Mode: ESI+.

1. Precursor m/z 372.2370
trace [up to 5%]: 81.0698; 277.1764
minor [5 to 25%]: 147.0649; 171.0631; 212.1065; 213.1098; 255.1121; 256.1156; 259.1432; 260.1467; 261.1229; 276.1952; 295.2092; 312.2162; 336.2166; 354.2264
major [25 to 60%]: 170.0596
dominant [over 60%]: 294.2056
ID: Likely formula C19H33NO6 ([M+H]+, ion C19H34NO6+). tR 244 s.
Annotated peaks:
  m/z 354.2264 C19H32NO5+
  m/z 336.2166 C19H30NO4+
  m/z 312.2162 C17H30NO4+
  m/z 294.2056 C17H28NO3+
  m/z 276.1952 C17H26NO2+
  m/z 170.0596 C11H8NO+
  m/z 147.0649 C6H11O4+
  m/z 81.0698 C6H9+

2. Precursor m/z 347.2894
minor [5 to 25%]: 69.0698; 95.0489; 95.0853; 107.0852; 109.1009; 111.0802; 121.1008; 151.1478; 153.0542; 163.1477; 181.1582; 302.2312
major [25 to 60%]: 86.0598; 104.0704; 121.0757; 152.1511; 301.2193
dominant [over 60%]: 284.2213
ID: Likely formula C18H35NO4 ([M+NH4]+, ion C18H39N2O4+). tR 246 s.
Candidates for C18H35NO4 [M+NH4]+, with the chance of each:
  3-hydroxytetradecanoyl GABA, CCCCCCCCCCCC(O)CC(=O)NCCCC(=O)O (in silico): 0.21
  something else: 0.79
Annotated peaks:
  m/z 302.2312 C16H32NO4+
  m/z 284.2213 C16H30NO3+
  m/z 181.1582 C12H21O+
  m/z 163.1477 C12H19+
  m/z 153.0542 C8H9O3+
  m/z 151.1478 C11H19+
  m/z 121.0757 C7H9N2+
  m/z 111.0802 C7H11O+
  m/z 109.1009 C8H13+
  m/z 107.0852 C8H11+
  m/z 104.0704 C4H10NO2+
  m/z 95.0853 C7H11+
  m/z 95.0489 C6H7O+
  m/z 86.0598 C4H8NO+
  m/z 69.0698 C5H9+

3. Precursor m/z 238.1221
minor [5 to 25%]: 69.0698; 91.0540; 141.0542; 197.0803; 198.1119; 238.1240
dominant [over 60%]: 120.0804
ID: Likely formula C16H15NO ([M+H]+, ion C16H16NO+). tR 248 s.
Annotated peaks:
  m/z 238.1240 C16H16NO+ precursor
  m/z 120.0804 C8H10N+
  m/z 91.0540 C7H7+
  m/z 69.0698 C5H9+

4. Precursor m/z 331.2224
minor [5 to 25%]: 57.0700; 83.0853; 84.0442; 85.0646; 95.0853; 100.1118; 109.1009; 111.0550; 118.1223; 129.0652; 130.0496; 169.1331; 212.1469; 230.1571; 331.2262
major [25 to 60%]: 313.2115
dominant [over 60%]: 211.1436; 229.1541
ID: Best ion formula, uncertain: C19H32NaO3+. Another ion of the same compound would help confirm this. tR 249 s.

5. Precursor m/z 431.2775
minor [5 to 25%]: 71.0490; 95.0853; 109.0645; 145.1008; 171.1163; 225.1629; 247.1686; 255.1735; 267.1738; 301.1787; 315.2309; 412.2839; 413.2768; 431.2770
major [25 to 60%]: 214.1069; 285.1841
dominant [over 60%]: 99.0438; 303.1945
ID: Best ion formula, uncertain: C26H39O5+. tR 259 s.
Annotated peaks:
  m/z 431.2770 C26H39O5+ precursor
  m/z 315.2309 C21H31O2+
  m/z 303.1945 C19H27O3+
  m/z 301.1787 C19H25O3+
  m/z 285.1841 C19H25O2+
  m/z 267.1738 C19H23O+
  m/z 255.1735 C18H23O+
  m/z 247.1686 C16H23O2+
  m/z 225.1629 C17H21+
  m/z 171.1163 C13H15+
  m/z 145.1008 C11H13+
  m/z 109.0645 C7H9O+
  m/z 99.0438 C5H7O2+
  m/z 95.0853 C7H11+
  m/z 71.0490 C4H7O+

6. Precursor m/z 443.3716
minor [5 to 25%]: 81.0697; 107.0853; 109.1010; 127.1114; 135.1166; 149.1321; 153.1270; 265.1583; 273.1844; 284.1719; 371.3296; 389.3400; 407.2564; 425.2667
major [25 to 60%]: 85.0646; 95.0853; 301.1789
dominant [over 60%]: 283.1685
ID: Precursor loses 3 H2O to 389.3400. Fragments with one fitting formula: 153.1270 C10H17O+, 149.1321 C11H17+, 135.1166 C10H15+, 127.1114 C8H15O+, 109.1010 C8H13+, 107.0853 C8H11+, 95.0853 C7H11+, 85.0646 C5H9O+, 81.0697 C6H9+. tR 263 s.

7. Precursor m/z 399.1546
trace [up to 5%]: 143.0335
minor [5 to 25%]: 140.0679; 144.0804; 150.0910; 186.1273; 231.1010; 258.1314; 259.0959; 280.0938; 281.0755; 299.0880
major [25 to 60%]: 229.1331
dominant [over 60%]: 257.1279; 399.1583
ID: Fragments with one fitting formula: 150.0910 C9H12NO+, 144.0804 C10H10N+. tR 266 s.

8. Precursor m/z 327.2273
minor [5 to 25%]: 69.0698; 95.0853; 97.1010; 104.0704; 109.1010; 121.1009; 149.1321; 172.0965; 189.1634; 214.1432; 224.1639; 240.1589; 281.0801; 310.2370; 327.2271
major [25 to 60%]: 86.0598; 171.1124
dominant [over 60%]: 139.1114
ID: Fragments with one fitting formula: 172.0965 C8H14NO3+, 171.1124 C8H15N2O2+, 149.1321 C11H17+, 139.1114 C9H15O+, 109.1010 C8H13+, 104.0704 C4H10NO2+, 97.1010 C7H13+, 95.0853 C7H11+, 86.0598 C4H8NO+, 69.0698 C5H9+. Ranked ion formulas (unconfirmed): C17H31N2O4+ 0.27. tR 267 s.

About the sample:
Species: Alternaria
Mass spectrometer: Q Exactive
Material: fungal culture extract
Extract: ethyl acetate
Time: 3 weeks
Method: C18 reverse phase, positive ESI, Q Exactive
Project: Chemical and Genetic Fungal Diversity
Tags: LCMS, ALTERNARIA
MassIVE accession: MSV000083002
